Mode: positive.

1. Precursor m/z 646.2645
105.034 0.028
149.061 1.000 [C9H9O2+]
150.063 0.131
315.123 0.471 [C18H19O5+]
316.126 0.113
332.150 0.155 [C18H22NO5+]
333.153 0.033
337.105 0.128 [C20H17O5+]
-> [2M+NH4]+ of C18H18O5, probably Diethylene glycol dibenzoate, O=C(OCCOCCOC(=O)c1ccccc1)c1ccccc1. This ion alone may not settle the call. Estimated probability 0.85. Retention 337 s.

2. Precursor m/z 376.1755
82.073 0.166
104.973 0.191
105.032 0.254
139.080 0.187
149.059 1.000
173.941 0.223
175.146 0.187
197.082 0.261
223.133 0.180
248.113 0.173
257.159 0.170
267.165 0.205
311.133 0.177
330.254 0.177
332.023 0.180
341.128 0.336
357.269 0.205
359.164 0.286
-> Ion formula probably C20H26NO6+. Some main peaks are unassigned, so the spectrum may be mixed. Retention 338 s.

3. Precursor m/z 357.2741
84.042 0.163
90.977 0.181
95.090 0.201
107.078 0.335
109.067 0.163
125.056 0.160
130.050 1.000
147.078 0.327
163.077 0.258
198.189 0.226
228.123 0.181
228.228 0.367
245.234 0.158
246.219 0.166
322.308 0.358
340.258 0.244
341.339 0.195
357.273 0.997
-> Composition C19H37N2O4+; not identified further. A better scan would help confirm this. Retention 348 s.

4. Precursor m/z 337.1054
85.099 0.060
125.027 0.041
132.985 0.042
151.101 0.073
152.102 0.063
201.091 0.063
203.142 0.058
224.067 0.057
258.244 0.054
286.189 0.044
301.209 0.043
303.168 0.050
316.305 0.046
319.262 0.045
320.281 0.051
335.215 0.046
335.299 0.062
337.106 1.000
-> Ion formula probably C18H18NaO5+. This ion alone may not settle the call. Retention 342 s.

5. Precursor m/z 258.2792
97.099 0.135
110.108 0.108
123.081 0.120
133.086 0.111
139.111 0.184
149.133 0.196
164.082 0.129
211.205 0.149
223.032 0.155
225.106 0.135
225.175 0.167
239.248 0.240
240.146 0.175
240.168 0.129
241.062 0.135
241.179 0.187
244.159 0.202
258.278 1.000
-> Ion formula probably C16H36NO+. A better scan would help confirm this. Some main peaks are unassigned, so the spectrum may be mixed. Retention 349 s.

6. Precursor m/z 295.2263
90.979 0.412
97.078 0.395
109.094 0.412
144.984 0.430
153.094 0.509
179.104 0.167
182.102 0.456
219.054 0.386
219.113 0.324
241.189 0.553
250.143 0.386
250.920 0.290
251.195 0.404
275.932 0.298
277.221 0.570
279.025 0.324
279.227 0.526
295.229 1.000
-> Ion formula probably C18H31O3+. A better scan would help confirm this. Some main peaks are unassigned, so the spectrum may be mixed. Retention 327 s.

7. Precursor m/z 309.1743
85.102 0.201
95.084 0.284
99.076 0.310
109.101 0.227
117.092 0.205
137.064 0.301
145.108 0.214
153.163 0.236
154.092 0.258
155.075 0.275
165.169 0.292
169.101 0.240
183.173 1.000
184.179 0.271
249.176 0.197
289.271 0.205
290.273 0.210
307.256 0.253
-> Ion formula probably C14H29O5S+. A better scan would help confirm this. Some main peaks are unassigned, so the spectrum may be mixed. Retention 332 s.

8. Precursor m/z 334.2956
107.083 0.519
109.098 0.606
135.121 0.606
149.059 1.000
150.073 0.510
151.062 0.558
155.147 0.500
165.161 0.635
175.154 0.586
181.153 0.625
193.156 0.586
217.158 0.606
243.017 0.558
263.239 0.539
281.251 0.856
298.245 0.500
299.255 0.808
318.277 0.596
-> Ion formula probably C18H40NO4+. Some main peaks are unassigned, so the spectrum may be mixed. Retention 345 s.

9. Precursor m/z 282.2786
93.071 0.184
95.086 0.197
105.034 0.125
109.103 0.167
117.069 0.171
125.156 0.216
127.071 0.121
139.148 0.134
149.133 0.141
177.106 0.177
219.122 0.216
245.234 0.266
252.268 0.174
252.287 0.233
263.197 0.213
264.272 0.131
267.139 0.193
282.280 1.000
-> Ion formula probably C18H36NO+. Retention 338 s.

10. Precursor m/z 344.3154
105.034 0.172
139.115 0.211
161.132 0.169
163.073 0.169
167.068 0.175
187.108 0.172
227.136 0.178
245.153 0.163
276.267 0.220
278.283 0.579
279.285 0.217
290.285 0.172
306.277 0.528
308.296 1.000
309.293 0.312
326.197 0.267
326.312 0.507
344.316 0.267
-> A weak lead: Cer 20:0;O2, C20H41NO3, [M+H]+. Some main peaks are unassigned, so the spectrum may be mixed. Retention 331 s.

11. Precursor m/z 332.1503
105.034 0.085 [C7H5O+ benzoyl]
148.988 0.104
149.060 1.000 [C9H9O2+]
150.063 0.126
-> [M+NH4]+ of C18H18O5, probably Diethylene glycol dibenzoate, O=C(OCCOCCOC(=O)c1ccccc1)c1ccccc1. A better scan would help confirm this. Estimated probability 0.73. Retention 332 s.
Possible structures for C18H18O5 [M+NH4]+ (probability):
0.73 Diethylene glycol dibenzoate, O=C(OCCOCCOC(=O)c1ccccc1)c1ccccc1
0.27 other

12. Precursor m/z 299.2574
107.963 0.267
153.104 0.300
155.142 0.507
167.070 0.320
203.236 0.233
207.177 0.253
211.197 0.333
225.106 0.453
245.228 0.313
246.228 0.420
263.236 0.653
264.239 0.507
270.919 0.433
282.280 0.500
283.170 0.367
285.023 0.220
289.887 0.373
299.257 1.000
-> Ion formula probably C18H35O3+. Some main peaks are unassigned, so the spectrum may be mixed. Retention 345 s.

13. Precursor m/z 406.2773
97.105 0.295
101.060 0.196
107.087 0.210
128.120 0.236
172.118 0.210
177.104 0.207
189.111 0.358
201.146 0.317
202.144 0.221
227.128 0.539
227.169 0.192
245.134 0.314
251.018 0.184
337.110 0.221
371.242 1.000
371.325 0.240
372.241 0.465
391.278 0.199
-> Composition C20H40NO7+; not identified further. A better scan would help confirm this. Some main peaks are unassigned, so the spectrum may be mixed. Retention 342 s.

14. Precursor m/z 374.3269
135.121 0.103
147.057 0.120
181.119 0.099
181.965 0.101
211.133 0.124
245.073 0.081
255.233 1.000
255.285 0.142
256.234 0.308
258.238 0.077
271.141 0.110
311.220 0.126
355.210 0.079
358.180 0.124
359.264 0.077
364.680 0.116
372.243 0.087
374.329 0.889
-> Ion formula probably C21H44NO4+. Retention 342 s.

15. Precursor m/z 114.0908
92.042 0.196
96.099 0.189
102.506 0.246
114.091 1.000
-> Composition C6H12NO+; not identified further. A better scan would help confirm this. Retention 338 s.

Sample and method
Sample origin: Homo sapiens
Acquired on: maXis
Study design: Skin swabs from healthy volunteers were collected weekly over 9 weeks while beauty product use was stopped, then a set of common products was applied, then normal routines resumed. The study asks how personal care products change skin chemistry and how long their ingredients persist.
Material: skin swab, Foot
Treatment: personal products resumed
Time: week 9
Clinical group: healthy
Method: C18 positive ESI, maXis Q-TOF
Data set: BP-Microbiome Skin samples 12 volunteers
